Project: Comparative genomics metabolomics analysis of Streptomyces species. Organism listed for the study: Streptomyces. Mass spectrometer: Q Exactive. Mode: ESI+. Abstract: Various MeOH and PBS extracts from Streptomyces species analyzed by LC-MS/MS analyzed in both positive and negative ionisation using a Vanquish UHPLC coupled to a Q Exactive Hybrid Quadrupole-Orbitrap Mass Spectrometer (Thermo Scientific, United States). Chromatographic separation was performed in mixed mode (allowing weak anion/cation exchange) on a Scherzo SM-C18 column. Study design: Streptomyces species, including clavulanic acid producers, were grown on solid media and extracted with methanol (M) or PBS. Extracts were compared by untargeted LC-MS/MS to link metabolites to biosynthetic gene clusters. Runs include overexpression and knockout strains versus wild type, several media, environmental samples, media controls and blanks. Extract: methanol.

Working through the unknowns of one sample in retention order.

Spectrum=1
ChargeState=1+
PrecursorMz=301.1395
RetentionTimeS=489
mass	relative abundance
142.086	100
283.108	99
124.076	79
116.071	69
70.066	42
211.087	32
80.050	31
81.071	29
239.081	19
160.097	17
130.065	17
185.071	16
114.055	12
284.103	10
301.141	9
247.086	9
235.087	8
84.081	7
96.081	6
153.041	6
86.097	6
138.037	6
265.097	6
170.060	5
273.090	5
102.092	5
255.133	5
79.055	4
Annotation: Likely formula C13H20N2O6 ([M+H]+, ion C13H21N2O6+). Confidence 0.89.
Peak formulas, by exact mass: 301.141 C13H21N2O6+ (precursor) | 211.087 C13H11N2O+ | 185.071 C11H9N2O+ | 170.060 C11H8NO+ | 160.097 C7H14NO3+ | 142.086 C7H12NO2+ | 130.065 C9H8N+ | 124.076 C7H10NO+ | 116.071 C5H10NO2+ | 114.055 C5H8NO2+ | 102.092 C5H12NO+ | 96.081 C6H10N+ | 86.097 C5H12N+ | 84.081 C5H10N+ | 81.071 C6H9+ | 80.050 C5H6N+ | 79.055 C6H7+ | 70.066 C4H8N+

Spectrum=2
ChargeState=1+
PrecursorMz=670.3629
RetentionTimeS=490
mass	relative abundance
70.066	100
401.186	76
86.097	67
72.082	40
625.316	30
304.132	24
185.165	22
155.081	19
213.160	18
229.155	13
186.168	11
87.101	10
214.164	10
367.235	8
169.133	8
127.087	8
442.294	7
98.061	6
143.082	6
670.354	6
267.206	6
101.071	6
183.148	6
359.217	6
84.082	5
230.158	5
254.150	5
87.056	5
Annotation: Small ions: 155.081 C7H11N2O2+, 143.082 C6H11N2O2+, 127.087 C6H11N2O+, 101.071 C4H9N2O+, 86.097 C5H12N+. No formula scored well. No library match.

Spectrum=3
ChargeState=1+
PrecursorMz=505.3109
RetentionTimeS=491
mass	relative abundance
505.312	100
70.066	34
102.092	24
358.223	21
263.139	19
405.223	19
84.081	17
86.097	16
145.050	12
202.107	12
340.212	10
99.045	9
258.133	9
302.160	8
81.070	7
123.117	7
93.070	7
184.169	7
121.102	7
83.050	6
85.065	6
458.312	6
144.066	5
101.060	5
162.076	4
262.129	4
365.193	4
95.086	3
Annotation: Small ions: 145.050 C6H9O4+, 144.066 C6H10NO3+, 123.117 C9H15+, 121.102 C9H13+, 102.092 C5H12NO+, 101.060 C5H9O2+, 99.045 C5H7O2+, 95.086 C7H11+, 93.070 C7H9+, 86.097 C5H12N+, 85.065 C5H9O+, 84.081 C5H10N+, 81.070 C6H9+. No formula scored well. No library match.

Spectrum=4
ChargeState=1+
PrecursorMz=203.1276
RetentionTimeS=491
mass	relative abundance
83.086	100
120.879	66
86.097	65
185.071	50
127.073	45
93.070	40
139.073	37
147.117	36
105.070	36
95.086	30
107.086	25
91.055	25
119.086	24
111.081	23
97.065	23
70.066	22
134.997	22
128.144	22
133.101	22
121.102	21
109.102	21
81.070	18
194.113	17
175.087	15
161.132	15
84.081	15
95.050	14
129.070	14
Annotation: Small ions: 111.081 C7H11O+, 109.102 C8H13+, 97.065 C6H9O+, 95.086 C7H11+, 86.097 C5H12N+, 84.081 C5H10N+, 83.086 C6H11+, 81.070 C6H9+. No formula scored well. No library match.

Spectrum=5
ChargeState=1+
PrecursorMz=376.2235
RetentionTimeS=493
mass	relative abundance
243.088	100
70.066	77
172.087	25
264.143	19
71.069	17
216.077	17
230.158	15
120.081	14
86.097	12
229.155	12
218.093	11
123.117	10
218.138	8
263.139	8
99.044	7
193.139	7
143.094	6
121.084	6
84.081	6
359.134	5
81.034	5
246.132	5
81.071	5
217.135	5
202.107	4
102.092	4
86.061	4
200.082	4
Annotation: The ion is C20H30N3O4+. This scan alone may not settle the call. Confidence 0.90.
Peak formulas, by exact mass: 263.139 C14H19N2O3+ | 229.155 C11H21N2O3+ | 218.093 C11H12N3O2+ | 216.077 C11H10N3O2+ | 202.107 C9H16NO4+ | 200.082 C11H10N3O+ | 172.087 C10H10N3+ | 123.117 C9H15+ | 120.081 C8H10N+ | 102.092 C5H12NO+ | 99.044 C5H7O2+ | 86.097 C5H12N+ | 86.061 C4H8NO+ | 84.081 C5H10N+ | 81.071 C6H9+ | 81.034 C5H5O+ | 70.066 C4H8N+

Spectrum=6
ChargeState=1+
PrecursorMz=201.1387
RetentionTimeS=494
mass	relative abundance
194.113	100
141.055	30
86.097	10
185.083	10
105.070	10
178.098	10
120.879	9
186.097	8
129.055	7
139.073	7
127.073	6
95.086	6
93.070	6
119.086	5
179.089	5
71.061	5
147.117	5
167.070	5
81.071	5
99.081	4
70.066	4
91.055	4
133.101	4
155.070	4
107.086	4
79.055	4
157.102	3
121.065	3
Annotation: Tentative composition C13H17N2+. The call may need more than this one scan. Some main peaks are unassigned, so the spectrum may be mixed.

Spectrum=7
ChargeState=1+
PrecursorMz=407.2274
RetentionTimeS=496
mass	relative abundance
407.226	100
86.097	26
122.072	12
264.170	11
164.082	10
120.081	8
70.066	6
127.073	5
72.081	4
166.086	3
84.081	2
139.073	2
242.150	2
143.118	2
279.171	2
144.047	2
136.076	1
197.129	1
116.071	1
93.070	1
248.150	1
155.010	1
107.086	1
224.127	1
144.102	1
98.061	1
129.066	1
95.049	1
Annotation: Small ions: 143.118 C7H15N2O+, 136.076 C8H10NO+, 122.072 C6H8N3+, 120.081 C8H10N+, 86.097 C5H12N+, 84.081 C5H10N+, 72.081 C4H10N+. No formula scored well. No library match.

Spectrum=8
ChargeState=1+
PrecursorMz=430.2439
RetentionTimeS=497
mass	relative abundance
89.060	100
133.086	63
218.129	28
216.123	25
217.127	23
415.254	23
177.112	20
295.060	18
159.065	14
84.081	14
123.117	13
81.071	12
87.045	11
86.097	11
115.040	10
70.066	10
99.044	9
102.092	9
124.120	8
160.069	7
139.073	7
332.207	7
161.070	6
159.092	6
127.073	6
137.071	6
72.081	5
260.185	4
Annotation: Tentative composition C21H36NO8+. This scan alone may not settle the call. Confidence 0.81.
Peak formulas, by exact mass: 332.207 C16H30NO6+ | 260.185 C13H26NO4+ | 216.123 C10H18NO4+ | 177.112 C8H17O4+ | 159.065 C7H11O4+ | 133.086 C6H13O3+ | 123.117 C9H15+ | 115.040 C5H7O3+ | 102.092 C5H12NO+ | 99.044 C5H7O2+ | 89.060 C4H9O2+ | 87.045 C4H7O2+ | 86.097 C5H12N+ | 84.081 C5H10N+ | 81.071 C6H9+ | 72.081 C4H10N+ | 70.066 C4H8N+

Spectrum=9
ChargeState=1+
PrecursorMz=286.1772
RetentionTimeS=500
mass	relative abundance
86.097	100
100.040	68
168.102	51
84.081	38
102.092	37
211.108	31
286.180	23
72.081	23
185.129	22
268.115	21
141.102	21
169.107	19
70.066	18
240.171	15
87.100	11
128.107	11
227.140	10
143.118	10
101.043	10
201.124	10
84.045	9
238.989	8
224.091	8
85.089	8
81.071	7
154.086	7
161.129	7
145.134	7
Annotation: Tentative composition C18H24NO2+. Confidence 0.63.
Peak formulas, by exact mass: 286.180 C18H24NO2+ (precursor) | 168.102 C9H14NO2+ | 154.086 C8H12NO2+ | 128.107 C7H14NO+ | 102.092 C5H12NO+ | 100.040 C4H6NO2+ | 86.097 C5H12N+ | 84.081 C5H10N+ | 84.045 C4H6NO+ | 81.071 C6H9+ | 72.081 C4H10N+ | 70.066 C4H8N+

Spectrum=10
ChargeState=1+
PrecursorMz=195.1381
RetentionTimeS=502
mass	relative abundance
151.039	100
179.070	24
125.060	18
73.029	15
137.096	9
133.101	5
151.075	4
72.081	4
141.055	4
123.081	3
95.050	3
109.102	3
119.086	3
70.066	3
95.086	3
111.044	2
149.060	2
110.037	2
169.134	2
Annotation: The ion is C12H19O2+. Some main peaks are unassigned, so the spectrum may be mixed.

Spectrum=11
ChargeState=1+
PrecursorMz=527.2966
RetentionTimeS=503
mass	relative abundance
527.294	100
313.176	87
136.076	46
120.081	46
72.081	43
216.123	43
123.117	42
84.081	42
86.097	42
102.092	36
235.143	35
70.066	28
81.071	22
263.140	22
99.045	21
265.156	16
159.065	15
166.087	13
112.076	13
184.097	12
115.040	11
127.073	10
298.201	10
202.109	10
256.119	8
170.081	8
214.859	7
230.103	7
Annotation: Small ions: 170.081 C8H12NO3+, 159.065 C7H11O4+, 136.076 C8H10NO+, 123.117 C9H15+, 120.081 C8H10N+, 115.040 C5H7O3+, 112.076 C6H10NO+, 102.092 C5H12NO+, 86.097 C5H12N+, 84.081 C5H10N+, 72.081 C4H10N+, 70.066 C4H8N+. Tentative formulas, best first: C26H43N2O9+, score 0.38. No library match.

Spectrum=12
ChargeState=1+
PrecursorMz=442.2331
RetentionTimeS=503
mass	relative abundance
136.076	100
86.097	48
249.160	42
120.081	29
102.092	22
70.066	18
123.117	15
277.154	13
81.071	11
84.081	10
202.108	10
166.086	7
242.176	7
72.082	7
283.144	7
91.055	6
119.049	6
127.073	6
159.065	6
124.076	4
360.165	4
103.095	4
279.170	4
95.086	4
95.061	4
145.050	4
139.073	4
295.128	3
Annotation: Likely formula C24H31N3O5 ([M+H]+, ion C24H32N3O5+). Confidence 0.95.
Peak formulas, by exact mass: 283.144 C17H19N2O2+ | 277.154 C15H21N2O3+ | 249.160 C14H21N2O2+ | 242.176 C13H24NO3+ | 202.108 C9H16NO4+ | 166.086 C9H12NO2+ | 159.065 C7H11O4+ | 136.076 C8H10NO+ | 124.076 C7H10NO+ | 123.117 C9H15+ | 120.081 C8H10N+ | 119.049 C8H7O+ | 102.092 C5H12NO+ | 91.055 C7H7+ | 86.097 C5H12N+ | 84.081 C5H10N+ | 81.071 C6H9+ | 72.082 C4H10N+ | 70.066 C4H8N+
Candidates for C24H31N3O5 [M+H]+, with the chance of each: Tyr-Leu-Phe, CC(C)CC(NC(=O)C(N)Cc1ccc(O)cc1)C(=O)NC(Cc1ccccc1)C(=O)O 0.11 | none of these 0.89

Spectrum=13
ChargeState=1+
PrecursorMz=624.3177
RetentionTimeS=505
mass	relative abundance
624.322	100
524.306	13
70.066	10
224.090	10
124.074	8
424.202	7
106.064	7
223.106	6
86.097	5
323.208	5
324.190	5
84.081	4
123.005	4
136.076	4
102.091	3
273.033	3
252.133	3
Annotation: Small ions: 136.076 C8H10NO+, 102.091 C5H12NO+, 84.081 C5H10N+. No formula scored well. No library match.

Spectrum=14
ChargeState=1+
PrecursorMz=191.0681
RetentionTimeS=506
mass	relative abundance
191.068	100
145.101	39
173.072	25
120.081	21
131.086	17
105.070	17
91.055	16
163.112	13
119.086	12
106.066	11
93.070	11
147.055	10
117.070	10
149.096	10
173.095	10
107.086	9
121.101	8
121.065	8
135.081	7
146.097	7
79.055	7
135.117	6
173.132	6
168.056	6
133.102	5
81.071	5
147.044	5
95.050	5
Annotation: Small ions: 147.055 C8H7N2O+, 135.081 C9H11O+, 121.065 C8H9O+, 119.086 C9H11+, 107.086 C8H11+, 105.070 C8H9+, 95.050 C6H7O+, 93.070 C7H9+, 91.055 C7H7+, 79.055 C6H7+. No formula scored well. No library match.

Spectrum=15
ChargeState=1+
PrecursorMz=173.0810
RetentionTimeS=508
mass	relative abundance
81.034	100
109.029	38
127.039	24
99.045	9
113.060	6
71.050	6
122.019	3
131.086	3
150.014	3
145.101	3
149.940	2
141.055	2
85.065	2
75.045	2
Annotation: Likely formula C8H12O4 ([M+H]+, ion C8H13O4+). Confidence 0.80.
Peak formulas, by exact mass: 127.039 C6H7O3+ | 113.060 C6H9O2+ | 109.029 C6H5O2+ | 99.045 C5H7O2+ | 81.034 C5H5O+ | 71.050 C4H7O+

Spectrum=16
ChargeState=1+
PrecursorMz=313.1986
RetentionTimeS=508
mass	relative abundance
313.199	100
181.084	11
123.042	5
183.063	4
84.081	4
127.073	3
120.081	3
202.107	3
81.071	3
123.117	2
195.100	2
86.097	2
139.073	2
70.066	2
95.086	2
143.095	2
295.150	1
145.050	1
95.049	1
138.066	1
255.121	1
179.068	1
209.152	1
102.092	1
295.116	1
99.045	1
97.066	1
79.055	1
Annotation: Small ions: 123.117 C9H15+, 120.081 C8H10N+, 102.092 C5H12NO+, 99.045 C5H7O2+, 86.097 C5H12N+, 84.081 C5H10N+, 81.071 C6H9+. No formula scored well. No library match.

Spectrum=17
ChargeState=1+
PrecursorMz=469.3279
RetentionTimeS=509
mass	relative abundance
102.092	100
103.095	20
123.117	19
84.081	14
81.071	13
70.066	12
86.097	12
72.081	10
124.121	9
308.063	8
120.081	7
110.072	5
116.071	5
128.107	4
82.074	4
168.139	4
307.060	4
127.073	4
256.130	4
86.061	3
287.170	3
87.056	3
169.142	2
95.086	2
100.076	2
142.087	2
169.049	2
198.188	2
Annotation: Tentative composition C25H45N2O6+. Confidence 0.52.
Peak formulas, by exact mass: 123.117 C9H15+ | 120.081 C8H10N+ | 116.071 C5H10NO2+ | 102.092 C5H12NO+ | 86.097 C5H12N+ | 84.081 C5H10N+ | 81.071 C6H9+ | 72.081 C4H10N+ | 70.066 C4H8N+

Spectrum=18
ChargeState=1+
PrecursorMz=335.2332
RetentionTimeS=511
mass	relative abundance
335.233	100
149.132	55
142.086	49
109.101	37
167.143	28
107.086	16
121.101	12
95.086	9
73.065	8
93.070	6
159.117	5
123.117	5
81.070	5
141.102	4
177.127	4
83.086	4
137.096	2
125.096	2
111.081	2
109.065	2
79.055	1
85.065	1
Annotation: Likely formula C19H30N2O3 ([M+H]+, ion C19H31N2O3+). Confidence 0.79.
Peak formulas, by exact mass: 335.233 C19H31N2O3+ (precursor) | 177.127 C12H17O+ | 167.143 C11H19O+ | 159.117 C12H15+ | 149.132 C11H17+ | 142.086 C7H12NO2+ | 141.102 C7H13N2O+ | 137.096 C9H13O+ | 125.096 C8H13O+ | 123.117 C9H15+ | 121.101 C9H13+ | 109.101 C8H13+ | 107.086 C8H11+ | 95.086 C7H11+ | 93.070 C7H9+ | 83.086 C6H11+ | 81.070 C6H9+ | 73.065 C4H9O+

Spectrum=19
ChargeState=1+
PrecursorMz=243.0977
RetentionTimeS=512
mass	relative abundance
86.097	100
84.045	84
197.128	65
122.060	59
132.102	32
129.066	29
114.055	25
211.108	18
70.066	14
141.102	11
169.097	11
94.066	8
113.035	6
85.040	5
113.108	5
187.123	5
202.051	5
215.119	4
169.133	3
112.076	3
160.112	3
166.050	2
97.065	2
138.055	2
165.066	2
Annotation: Tentative composition C10H15N2O5+. Confidence 0.63.
Peak formulas, by exact mass: 169.097 C8H13N2O2+ | 141.102 C7H13N2O+ | 129.066 C5H9N2O2+ | 122.060 C7H8NO+ | 114.055 C5H8NO2+ | 113.108 C6H13N2+ | 113.035 C4H5N2O2+ | 94.066 C6H8N+ | 86.097 C5H12N+ | 85.040 C3H5N2O+ | 84.045 C4H6NO+ | 70.066 C4H8N+
